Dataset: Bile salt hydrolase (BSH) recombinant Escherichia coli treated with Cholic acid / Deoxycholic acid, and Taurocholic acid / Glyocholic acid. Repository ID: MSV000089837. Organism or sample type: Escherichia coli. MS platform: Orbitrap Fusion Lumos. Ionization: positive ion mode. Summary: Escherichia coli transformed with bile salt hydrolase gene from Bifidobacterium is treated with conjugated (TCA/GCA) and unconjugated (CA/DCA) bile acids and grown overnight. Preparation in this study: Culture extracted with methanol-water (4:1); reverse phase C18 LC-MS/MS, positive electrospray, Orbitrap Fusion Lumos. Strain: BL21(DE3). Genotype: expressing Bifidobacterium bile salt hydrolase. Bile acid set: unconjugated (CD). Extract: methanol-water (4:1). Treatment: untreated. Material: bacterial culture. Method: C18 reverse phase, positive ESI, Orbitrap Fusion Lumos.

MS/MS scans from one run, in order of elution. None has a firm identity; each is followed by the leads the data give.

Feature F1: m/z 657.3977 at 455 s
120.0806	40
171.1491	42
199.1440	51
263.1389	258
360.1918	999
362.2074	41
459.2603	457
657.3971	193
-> [M+H]+ of C34H52N6O7; a weak lead is CC(C)C(N)C(=O)NC(C(=O)NC(C(=O)N1CCCC1C(=O)N1CCCC1C(=O)NC(Cc1ccccc1)C(=O)O)C(C)C)C(C)C or something close to it. Likely class: Polypeptides.
Peaks:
657.3971: C34H53N6O7+ precursor
459.2603: C24H35N4O5+ (loss of C10H18N2O2)
362.2074: C19H28N3O4+
360.1918: C19H26N3O4+
263.1389: C14H19N2O3+
199.1440: C10H19N2O2+
171.1491: C9H19N2O+
120.0806: C8H10N+
Candidates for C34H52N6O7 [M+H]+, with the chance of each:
CC(C)C(N)C(=O)NC(C(=O)NC(C(=O)N1CCCC1C(=O)N1CCCC1C(=O)NC(Cc1ccccc1)C(=O)O)C(C)C)C(C)C 0.69
something else 0.31

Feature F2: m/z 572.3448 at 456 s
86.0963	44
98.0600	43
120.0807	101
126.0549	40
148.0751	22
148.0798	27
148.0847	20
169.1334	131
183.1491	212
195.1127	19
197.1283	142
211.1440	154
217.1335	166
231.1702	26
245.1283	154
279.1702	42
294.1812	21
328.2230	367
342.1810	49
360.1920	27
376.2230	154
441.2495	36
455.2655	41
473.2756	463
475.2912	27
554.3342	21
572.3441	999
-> [M+H]+ of C30H45N5O6; a weak lead is CC(C)CC(NC(=O)C(Cc1ccccc1)NC(=O)C1CCCN1C(=O)C1CCCN1C(=O)C(N)C(C)C)C(=O)O or something close to it. Likely class: Polypeptides.
Peaks:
572.3441: C30H46N5O6+ precursor
554.3342: C30H44N5O5+ (loss of H2O)
475.2912: C25H39N4O5+ (loss of C5H7NO)
473.2756: C25H37N4O5+ (loss of C5H9NO)
455.2655: C25H35N4O4+ (loss of C5H11NO2)
441.2495: C24H33N4O4+ (loss of C6H13NO2)
376.2230: C20H30N3O4+ (loss of C10H16N2O2)
360.1920: C19H26N3O4+
342.1810: C19H24N3O3+
328.2230: C16H30N3O4+
294.1812: C15H24N3O3+
279.1702: C15H23N2O3+
245.1283: C14H17N2O2+
231.1702: C11H23N2O3+
217.1335: C13H17N2O+
211.1440: C11H19N2O2+
197.1283: C10H17N2O2+
195.1127: C10H15N2O2+
183.1491: C10H19N2O+
169.1334: C9H17N2O+
126.0549: C6H8NO2+
120.0807: C8H10N+
98.0600: C5H8NO+
86.0963: C5H12N+
Candidates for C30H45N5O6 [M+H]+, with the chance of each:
CC(C)CC(NC(=O)C(Cc1ccccc1)NC(=O)C1CCCN1C(=O)C1CCCN1C(=O)C(N)C(C)C)C(=O)O 0.14
something else 0.86

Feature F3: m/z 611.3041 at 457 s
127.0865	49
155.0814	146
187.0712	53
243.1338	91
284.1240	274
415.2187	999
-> Ion C27H43N6O10+, likely [M+H]+ of C27H42N6O10; structure open.
Peaks:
415.2187: C18H31N4O7+ (loss of C9H12N2O3)
284.1240: C12H18N3O5+
243.1338: C11H19N2O4+
187.0712: C7H11N2O4+
155.0814: C7H11N2O2+
127.0865: C6H11N2O+

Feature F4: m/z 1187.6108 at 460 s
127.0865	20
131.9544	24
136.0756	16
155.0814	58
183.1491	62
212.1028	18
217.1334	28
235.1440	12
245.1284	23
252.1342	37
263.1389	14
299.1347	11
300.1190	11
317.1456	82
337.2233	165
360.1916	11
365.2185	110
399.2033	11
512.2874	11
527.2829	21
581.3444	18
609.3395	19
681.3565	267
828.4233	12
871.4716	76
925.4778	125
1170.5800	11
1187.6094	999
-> Ion C58H83N12O15+, likely [M+H]+ of C58H82N12O15; structure open.
Peaks:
1187.6094: C58H83N12O15+ precursor
1170.5800: C58H80N11O15+ (loss of NH3)
360.1916: C19H26N3O4+
337.2233: C17H29N4O3+
317.1456: C12H21N4O6+
300.1190: C12H18N3O6+
299.1347: C12H19N4O5+
263.1389: C14H19N2O3+
252.1342: C12H18N3O3+
245.1284: C14H17N2O2+
235.1440: C13H19N2O2+
217.1334: C13H17N2O+
212.1028: C9H14N3O3+
183.1491: C10H19N2O+
155.0814: C7H11N2O2+
136.0756: C8H10NO+
127.0865: C6H11N2O+

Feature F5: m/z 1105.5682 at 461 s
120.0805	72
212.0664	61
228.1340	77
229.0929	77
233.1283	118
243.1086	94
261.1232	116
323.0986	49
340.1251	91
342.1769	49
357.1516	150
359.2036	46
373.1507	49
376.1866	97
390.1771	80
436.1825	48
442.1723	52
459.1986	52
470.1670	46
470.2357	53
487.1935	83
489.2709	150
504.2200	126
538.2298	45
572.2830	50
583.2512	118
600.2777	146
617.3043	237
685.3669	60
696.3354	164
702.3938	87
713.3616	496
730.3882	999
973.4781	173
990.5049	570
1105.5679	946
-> Ion C53H77N12O14+, likely [M+H]+ of C53H76N12O14; structure open.
Peaks:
1105.5679: C53H77N12O14+ precursor
504.2200: C22H30N7O7+
470.2357: C19H32N7O7+
359.2036: C14H27N6O5+
357.1516: C13H21N6O6+
342.1769: C14H24N5O5+
340.1251: C13H18N5O6+
323.0986: C13H15N4O6+
261.1232: C14H17N2O3+
243.1086: C9H15N4O4+
233.1283: C13H17N2O2+
229.0929: C8H13N4O4+
228.1340: C10H18N3O3+
212.0664: C8H10N3O4+
120.0805: C8H10N+

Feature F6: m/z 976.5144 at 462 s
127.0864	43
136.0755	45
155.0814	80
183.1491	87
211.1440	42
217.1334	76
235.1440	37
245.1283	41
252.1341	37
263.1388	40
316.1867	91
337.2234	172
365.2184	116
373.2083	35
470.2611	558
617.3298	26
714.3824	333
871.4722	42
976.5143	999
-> Ion C49H70N9O12+, likely [M+H]+ of C49H69N9O12; structure open.
Peaks:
976.5143: C49H70N9O12+ precursor
337.2234: C17H29N4O3+
316.1867: C14H26N3O5+
263.1388: C14H19N2O3+
252.1341: C12H18N3O3+
245.1283: C14H17N2O2+
235.1440: C13H19N2O2+
217.1334: C13H17N2O+
211.1440: C11H19N2O2+
183.1491: C10H19N2O+
155.0814: C7H11N2O2+
136.0755: C8H10NO+
127.0864: C6H11N2O+

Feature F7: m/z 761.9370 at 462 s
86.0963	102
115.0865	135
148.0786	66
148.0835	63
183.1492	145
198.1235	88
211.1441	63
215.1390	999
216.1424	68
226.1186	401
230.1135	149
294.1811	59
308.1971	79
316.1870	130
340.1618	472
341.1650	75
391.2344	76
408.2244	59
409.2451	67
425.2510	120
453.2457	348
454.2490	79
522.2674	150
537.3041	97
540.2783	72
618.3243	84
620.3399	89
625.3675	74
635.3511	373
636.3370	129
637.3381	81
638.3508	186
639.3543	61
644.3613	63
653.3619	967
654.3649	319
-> By mass alone: 115.0865 C5H11N2O+, 86.0963 C5H12N+. Formula: undetermined. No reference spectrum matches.

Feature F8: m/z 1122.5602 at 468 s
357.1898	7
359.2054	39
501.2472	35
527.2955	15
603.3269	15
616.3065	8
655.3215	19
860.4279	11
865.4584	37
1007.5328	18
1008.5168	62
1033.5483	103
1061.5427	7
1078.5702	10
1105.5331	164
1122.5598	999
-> Ion C55H77N11NaO13+, likely [M+Na]+ of C55H77N11O13; structure open. This ion alone may not settle the call.
Peaks:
1122.5598: C55H77N11NaO13+ precursor
1105.5331: C55H74N10NaO13+ (loss of NH3)
1078.5702: C54H77N11NaO11+ (loss of CO2)
1061.5427: C54H74N10NaO11+ (loss of CH3NO2)
